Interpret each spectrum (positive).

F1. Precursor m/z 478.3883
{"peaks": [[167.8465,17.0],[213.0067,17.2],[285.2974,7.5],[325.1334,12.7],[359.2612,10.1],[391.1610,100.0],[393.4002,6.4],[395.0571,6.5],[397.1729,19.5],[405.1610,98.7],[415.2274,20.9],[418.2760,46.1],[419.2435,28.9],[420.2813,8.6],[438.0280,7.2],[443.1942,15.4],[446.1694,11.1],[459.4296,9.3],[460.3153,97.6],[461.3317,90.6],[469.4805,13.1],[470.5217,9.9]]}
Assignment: Tentative composition C29H52NO4+. A better scan would help confirm this. Much of the strong signal is not assigned to this ion. Observed at 11.8 min.

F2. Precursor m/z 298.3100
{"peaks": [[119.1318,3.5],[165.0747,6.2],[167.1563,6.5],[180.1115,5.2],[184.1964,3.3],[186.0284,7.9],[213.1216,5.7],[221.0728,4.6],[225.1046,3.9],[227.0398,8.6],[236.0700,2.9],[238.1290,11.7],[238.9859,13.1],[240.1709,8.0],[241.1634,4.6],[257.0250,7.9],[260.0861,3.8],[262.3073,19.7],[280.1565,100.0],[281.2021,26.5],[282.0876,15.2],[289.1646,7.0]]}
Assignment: Tentative composition C19H40NO+. Much of the strong signal is not assigned to this ion. Observed at 11.9 min.

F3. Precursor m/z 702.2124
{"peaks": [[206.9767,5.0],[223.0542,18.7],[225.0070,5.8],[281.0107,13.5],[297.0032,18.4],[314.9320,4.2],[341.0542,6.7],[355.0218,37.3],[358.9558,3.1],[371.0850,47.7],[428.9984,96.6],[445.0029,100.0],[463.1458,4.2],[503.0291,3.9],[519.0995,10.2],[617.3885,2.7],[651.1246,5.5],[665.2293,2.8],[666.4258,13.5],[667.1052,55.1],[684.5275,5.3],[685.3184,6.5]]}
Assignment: Likely siloxane background ion. A better scan would help confirm this. (p = 0.93). Observed at 11.9 min.

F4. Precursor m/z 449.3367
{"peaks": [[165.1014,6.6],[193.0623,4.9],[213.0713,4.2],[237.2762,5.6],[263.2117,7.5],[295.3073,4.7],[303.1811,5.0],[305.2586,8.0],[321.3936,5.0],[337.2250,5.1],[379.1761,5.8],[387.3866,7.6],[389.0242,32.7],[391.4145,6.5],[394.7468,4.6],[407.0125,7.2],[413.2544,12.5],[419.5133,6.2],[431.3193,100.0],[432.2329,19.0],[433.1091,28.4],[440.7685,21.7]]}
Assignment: Tentative composition C26H45N2O4+. A better scan would help confirm this. Much of the strong signal is not assigned to this ion. Observed at 11.9 min.

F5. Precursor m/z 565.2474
{"peaks": [[121.1012,2.1],[159.0805,10.5,"C11H11O+"],[175.0157,3.8],[187.1115,2.3],[193.0416,6.4],[205.0413,3.0],[213.1638,6.5,"C16H21+"],[215.1433,31.6,"C15H19O+"],[223.0521,70.8,"C11H12O3P+"],[231.0786,2.4],[241.0624,8.6,"C11H14O4P+"],[243.1747,6.6,"C17H23O+"],[271.2058,35.5,"C19H27O+"],[279.1145,61.0,"C15H20O3P+"],[297.1253,8.4,"C15H22O4P+"],[321.0285,2.5],[335.1772,17.5,"C19H28O3P+"],[377.0913,10.0,"C15H23O7P2+"],[397.0602,11.0,"C17H19O7P2+"],[453.1231,55.1,"C21H27O7P2+"],[509.1855,100.0,"C25H35O7P2+"],[565.2483,32.5,"C29H43O7P2+ (precursor)"]]}
Assignment: Tentative composition C29H43O7P2+. (p = 0.58). Observed at 12.1 min.

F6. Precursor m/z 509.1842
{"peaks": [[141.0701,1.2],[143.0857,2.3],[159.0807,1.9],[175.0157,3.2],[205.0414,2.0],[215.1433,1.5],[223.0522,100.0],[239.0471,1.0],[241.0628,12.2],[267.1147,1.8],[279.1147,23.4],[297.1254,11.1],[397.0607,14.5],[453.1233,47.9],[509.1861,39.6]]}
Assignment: Likely metal adduct ion. (p = 0.66). Observed at 12.2 min.

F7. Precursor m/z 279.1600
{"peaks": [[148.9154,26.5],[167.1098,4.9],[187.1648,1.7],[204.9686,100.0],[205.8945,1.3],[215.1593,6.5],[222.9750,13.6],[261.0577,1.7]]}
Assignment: Ion formula C16H23O4+; adduct and structure open. A better scan would help confirm this. Much of the strong signal is not assigned to this ion. Observed at 12.2 min.

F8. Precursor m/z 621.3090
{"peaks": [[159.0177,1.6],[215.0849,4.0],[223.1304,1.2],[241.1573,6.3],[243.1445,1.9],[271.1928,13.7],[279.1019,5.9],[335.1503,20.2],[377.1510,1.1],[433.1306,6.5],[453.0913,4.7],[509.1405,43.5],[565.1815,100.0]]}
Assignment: Ion formula C33H51O7P2+; adduct and structure open. A better scan would help confirm this. Much of the strong signal is not assigned to this ion. Observed at 12.2 min.

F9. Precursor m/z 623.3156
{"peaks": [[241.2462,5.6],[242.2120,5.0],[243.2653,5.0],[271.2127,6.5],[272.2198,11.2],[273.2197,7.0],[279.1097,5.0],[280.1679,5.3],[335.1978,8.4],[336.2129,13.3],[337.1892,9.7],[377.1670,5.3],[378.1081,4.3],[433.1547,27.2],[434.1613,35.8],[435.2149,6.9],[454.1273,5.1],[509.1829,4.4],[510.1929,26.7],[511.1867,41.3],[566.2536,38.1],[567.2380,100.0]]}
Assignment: Tentative composition C33H51O7P2+. What was isolated is the M+2 isotope of that ion. Observed at 12.3 min.

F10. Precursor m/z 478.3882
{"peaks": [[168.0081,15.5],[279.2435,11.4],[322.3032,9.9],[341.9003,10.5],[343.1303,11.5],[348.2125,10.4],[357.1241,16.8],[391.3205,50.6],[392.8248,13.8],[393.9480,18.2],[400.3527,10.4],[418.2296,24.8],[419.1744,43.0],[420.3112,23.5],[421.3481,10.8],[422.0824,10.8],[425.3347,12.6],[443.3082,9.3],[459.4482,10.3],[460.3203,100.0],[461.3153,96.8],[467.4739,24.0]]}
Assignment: Tentative composition C29H52NO4+. Much of the strong signal is not assigned to this ion. Observed at 12.4 min.

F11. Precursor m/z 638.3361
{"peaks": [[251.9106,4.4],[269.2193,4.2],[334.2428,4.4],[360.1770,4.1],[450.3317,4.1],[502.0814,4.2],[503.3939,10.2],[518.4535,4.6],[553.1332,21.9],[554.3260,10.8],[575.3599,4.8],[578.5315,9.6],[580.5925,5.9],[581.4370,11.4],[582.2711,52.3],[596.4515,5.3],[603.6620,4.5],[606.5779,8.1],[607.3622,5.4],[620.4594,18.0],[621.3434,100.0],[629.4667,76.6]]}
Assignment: Tentative composition C33H54NO7P2+. Another ion of the same compound would help confirm this. Much of the strong signal is not assigned to this ion. Observed at 12.5 min.

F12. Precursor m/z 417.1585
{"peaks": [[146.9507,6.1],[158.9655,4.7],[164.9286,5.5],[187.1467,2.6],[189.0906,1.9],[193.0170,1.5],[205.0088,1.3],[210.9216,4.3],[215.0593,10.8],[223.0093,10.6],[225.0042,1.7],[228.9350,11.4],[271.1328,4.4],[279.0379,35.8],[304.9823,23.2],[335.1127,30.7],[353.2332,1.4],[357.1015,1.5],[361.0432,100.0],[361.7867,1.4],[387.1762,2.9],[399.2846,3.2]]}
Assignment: Tentative composition C19H31O6P2+. A better scan would help confirm this. Much of the strong signal is not assigned to this ion. Observed at 12.5 min.

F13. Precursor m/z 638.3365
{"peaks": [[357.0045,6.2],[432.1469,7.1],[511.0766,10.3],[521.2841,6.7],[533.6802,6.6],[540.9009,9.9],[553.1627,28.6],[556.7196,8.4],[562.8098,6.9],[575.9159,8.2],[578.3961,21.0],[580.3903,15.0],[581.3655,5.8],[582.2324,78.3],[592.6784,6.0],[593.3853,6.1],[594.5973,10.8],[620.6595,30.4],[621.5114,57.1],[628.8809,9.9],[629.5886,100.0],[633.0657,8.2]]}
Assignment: Tentative composition C33H54NO7P2+. Another ion of the same compound would help confirm this. Much of the strong signal is not assigned to this ion. Observed at 12.9 min.

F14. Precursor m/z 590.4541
{"peaks": [[104.1069,100.0,"C5H14NO+"],[121.0650,1.5],[124.9999,4.3,"C2H6O4P+"],[133.0860,5.5],[165.0913,2.1],[177.1125,1.2],[184.0735,21.7,"C5H15NO4P+"],[247.2053,3.0],[291.2320,4.3,"C19H31O2+"],[306.8524,1.8],[510.7440,1.6],[590.4554,59.9,"C32H65NO6P+ (precursor)"]]}
Assignment: Tentatively the lipid LPC O-24:2 (C32H64NO6P, [M+H]+). (p = 0.66). Observed at 12.9 min.

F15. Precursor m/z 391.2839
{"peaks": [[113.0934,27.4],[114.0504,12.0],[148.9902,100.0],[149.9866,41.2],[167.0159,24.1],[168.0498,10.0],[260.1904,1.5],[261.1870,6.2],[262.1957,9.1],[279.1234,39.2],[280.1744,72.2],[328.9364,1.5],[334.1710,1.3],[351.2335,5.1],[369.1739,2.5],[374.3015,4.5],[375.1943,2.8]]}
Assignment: Tentative composition C24H39O4+. A better scan would help confirm this. Much of the strong signal is not assigned to this ion. Observed at 13.0 min.

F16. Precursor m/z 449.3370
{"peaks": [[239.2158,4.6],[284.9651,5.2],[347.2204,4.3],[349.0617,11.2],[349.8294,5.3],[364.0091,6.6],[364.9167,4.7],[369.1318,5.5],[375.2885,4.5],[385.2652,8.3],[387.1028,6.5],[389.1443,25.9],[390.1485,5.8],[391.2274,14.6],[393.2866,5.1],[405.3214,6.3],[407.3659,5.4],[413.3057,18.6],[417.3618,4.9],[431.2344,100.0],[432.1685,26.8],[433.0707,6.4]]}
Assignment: Tentative composition C26H45N2O4+. A better scan would help confirm this. Much of the strong signal is not assigned to this ion. Observed at 13.0 min.

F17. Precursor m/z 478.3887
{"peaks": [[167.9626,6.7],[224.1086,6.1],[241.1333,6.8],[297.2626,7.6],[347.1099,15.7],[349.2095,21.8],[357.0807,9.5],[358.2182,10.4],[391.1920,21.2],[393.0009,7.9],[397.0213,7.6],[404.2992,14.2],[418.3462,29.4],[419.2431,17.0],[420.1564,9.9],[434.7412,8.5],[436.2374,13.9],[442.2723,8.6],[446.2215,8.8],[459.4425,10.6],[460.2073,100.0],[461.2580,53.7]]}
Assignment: Tentative composition C29H52NO4+. Much of the strong signal is not assigned to this ion. Observed at 13.0 min.

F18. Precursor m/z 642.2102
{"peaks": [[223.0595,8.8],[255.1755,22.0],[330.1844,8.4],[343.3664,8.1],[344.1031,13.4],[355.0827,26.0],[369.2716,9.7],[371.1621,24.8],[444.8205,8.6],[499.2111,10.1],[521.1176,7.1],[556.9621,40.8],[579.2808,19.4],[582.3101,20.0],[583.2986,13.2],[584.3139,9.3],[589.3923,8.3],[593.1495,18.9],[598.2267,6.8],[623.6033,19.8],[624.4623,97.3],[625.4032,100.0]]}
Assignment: Likely siloxane background ion. A better scan would help confirm this. (p = 0.93). Observed at 13.3 min.

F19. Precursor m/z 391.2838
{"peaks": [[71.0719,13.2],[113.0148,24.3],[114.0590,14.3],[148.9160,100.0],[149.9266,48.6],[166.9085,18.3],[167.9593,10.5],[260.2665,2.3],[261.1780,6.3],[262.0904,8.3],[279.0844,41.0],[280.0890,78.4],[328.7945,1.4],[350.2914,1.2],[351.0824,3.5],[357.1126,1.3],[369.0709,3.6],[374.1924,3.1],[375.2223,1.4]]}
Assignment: Tentative composition C24H39O4+. A better scan would help confirm this. Much of the strong signal is not assigned to this ion. Observed at 13.4 min.

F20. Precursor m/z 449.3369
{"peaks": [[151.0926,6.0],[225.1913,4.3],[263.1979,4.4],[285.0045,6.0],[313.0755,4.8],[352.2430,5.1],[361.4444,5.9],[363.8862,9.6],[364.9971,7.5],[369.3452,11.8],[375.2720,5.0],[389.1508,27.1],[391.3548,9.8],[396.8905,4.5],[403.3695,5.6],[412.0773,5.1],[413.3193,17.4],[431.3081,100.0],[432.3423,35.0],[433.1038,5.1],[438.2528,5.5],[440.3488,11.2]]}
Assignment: Tentative composition C26H45N2O4+. A better scan would help confirm this. Much of the strong signal is not assigned to this ion. Observed at 13.4 min.

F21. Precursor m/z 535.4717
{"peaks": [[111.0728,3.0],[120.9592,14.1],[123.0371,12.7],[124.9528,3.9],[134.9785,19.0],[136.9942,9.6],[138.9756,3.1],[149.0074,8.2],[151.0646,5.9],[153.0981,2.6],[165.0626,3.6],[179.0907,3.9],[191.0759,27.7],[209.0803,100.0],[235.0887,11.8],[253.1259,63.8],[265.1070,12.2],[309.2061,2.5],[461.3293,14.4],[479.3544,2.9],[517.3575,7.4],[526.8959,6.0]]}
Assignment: Tentative composition C34H63O4+. Much of the strong signal is not assigned to this ion. Observed at 13.6 min.

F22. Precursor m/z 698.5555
{"peaks": [[264.1908,8.1],[272.1619,1.9],[506.4244,6.1],[518.4413,100.0,"C29H60NO6+"],[520.4417,11.0],[536.4279,42.4],[680.3281,1.4]]}
Assignment: Likely formula C40H75NO8 ([M+H]+, ion C40H76NO8+). Likely class: Sphingolipids. A better scan would help confirm this. (p = 0.93). Observed at 13.7 min.

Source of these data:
Species: Homo sapiens
MS platform: LTQ Velos ETD
Material: blood plasma
Clinical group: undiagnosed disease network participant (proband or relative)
Method: LC-MS/MS lipidomics positive mode
Dataset: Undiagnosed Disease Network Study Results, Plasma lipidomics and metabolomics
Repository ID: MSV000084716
